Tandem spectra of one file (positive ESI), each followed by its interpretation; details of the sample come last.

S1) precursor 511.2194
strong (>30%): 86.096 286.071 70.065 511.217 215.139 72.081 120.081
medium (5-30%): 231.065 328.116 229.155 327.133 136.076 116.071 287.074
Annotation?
By mass alone: 120.081 C8H10N+, 116.071 C5H10NO2+, 86.096 C5H12N+, 72.081 C4H10N+, 70.065 C4H8N+. RT = 2.7 min

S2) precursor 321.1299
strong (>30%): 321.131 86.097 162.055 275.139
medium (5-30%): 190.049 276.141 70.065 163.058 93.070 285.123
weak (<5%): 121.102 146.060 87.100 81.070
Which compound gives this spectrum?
By mass alone: 93.070 C7H9+, 86.097 C5H12N+, 70.065 C4H8N+. Candidate ion formulas, none certain: C13H25N2O3S2+, score 0.13. RT = 2.7 min

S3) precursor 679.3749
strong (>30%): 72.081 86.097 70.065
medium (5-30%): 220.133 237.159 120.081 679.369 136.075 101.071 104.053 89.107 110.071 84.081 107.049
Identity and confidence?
By mass alone: 120.081 C8H10N+, 101.071 C4H9N2O+, 89.107 C4H13N2+, 86.097 C5H12N+, 84.081 C5H10N+, 72.081 C4H10N+, 70.065 C4H8N+. RT = 2.7 min

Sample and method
Species: Mus musculus
MS platform: Q Exactive
Material: feces
Method: C18 UHPLC, Q Exactive, positive mode
Strain: C57BL/6N
Dataset: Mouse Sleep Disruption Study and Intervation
Tags: Sleep Disruption
